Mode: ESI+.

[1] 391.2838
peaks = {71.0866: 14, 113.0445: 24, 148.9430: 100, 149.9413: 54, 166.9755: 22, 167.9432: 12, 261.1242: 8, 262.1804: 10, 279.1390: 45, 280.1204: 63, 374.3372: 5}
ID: Best ion formula, uncertain: C24H39O4+. A better scan would help confirm this. Much of the strong signal is not assigned to this ion. Eluted at 12.4 min.

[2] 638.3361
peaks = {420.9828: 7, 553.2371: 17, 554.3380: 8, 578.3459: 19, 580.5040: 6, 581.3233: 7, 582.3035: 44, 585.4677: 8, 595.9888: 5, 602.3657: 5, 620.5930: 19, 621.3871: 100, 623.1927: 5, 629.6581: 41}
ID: Best ion formula, uncertain: C33H54NO7P2+. This ion alone may not settle the call. Much of the strong signal is not assigned to this ion. Eluted at 12.4 min.

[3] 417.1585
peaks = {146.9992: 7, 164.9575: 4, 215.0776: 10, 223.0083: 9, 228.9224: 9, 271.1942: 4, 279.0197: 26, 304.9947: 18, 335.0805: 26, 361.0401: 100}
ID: Best ion formula, uncertain: C19H31O6P2+. A better scan would help confirm this. Much of the strong signal is not assigned to this ion. Eluted at 12.5 min.

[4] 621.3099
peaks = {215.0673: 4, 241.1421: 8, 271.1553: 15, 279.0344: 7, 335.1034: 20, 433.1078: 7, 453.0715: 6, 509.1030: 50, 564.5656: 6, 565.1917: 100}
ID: The ion is C33H51O7P2+. A better scan would help confirm this. Much of the strong signal is not assigned to this ion. Eluted at 12.6 min.

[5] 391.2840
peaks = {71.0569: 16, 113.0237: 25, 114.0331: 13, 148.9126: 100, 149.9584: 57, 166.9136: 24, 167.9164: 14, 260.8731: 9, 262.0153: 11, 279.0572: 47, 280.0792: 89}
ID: The ion is C24H39O4+. A better scan would help confirm this. Much of the strong signal is not assigned to this ion. Eluted at 12.8 min.

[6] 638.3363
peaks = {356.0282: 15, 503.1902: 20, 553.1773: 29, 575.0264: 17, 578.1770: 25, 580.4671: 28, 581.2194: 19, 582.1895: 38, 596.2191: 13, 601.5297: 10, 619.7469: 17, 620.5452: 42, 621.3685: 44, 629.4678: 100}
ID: Best ion formula, uncertain: C33H54NO7P2+. This ion alone may not settle the call. Much of the strong signal is not assigned to this ion. Eluted at 13.0 min.

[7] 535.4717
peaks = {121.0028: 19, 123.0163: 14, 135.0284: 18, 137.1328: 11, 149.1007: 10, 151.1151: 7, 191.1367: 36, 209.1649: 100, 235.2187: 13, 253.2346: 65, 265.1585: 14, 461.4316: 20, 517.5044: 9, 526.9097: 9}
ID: The ion is C34H63O4+. A better scan would help confirm this. Much of the strong signal is not assigned to this ion. Eluted at 13.6 min.

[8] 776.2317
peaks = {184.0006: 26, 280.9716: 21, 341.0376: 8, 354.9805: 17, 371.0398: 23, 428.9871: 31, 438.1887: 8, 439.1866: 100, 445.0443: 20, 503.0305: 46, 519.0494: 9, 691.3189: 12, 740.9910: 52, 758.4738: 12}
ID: Reads as siloxane background ion. A better scan would help confirm this. Eluted at 13.8 min.

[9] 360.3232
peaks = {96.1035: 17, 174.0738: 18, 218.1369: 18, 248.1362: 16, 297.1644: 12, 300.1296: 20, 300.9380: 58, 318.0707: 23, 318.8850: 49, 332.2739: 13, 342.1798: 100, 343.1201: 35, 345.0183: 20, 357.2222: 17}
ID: Best ion formula, uncertain: C22H43NNaO+. This ion alone may not settle the call. Eluted at 13.9 min.

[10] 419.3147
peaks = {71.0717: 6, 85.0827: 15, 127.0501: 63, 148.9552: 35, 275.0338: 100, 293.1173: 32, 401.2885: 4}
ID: The ion is C26H43O4+. A better scan would help confirm this. Much of the strong signal is not assigned to this ion. Eluted at 14.0 min.

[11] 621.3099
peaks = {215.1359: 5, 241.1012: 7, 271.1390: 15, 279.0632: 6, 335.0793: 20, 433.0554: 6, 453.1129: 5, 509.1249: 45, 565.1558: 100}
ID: The ion is C33H51O7P2+. A better scan would help confirm this. Much of the strong signal is not assigned to this ion. Eluted at 14.0 min.

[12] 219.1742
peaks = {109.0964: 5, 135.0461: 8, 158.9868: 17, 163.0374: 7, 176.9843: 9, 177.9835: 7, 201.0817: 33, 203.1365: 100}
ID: The ion is C15H23O+. A better scan would help confirm this. Much of the strong signal is not assigned to this ion. Eluted at 14.1 min.

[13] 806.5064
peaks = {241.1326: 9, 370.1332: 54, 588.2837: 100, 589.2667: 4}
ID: C48H69N3NaO6+; most likely C48H69N3O6 as [M+Na]+. No structure assigned. A better scan would help confirm this. Eluted at 14.2 min.
Chance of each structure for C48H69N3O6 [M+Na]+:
Irganox 3114, CC(C)(C)c1cc(Cn2c(=O)n(Cc3cc(C(C)(C)C)c(O)c(C(C)(C)C)c3)c(=O)n(Cc3cc(C(C)(C)C)c(O)c(C(C)(C)C)c3)c2=O)cc(C(C)(C)C)c1O 0.30
none of these 0.70

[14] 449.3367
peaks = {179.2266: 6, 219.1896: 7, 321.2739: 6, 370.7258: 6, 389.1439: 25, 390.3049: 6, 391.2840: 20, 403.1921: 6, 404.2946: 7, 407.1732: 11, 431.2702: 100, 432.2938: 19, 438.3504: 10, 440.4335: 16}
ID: Best ion formula, uncertain: C26H45N2O4+. A better scan would help confirm this. Much of the strong signal is not assigned to this ion. Eluted at 14.2 min.

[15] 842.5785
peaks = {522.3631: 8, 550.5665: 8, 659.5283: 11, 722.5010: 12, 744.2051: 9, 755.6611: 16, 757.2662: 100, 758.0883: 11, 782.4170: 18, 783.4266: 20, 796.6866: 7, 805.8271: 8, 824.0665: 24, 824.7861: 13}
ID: Best ion formula, uncertain: C50H76N5O6+. This ion alone may not settle the call. Much of the strong signal is not assigned to this ion. Eluted at 14.4 min.

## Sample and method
Acquired on: LTQ Velos ETD
Run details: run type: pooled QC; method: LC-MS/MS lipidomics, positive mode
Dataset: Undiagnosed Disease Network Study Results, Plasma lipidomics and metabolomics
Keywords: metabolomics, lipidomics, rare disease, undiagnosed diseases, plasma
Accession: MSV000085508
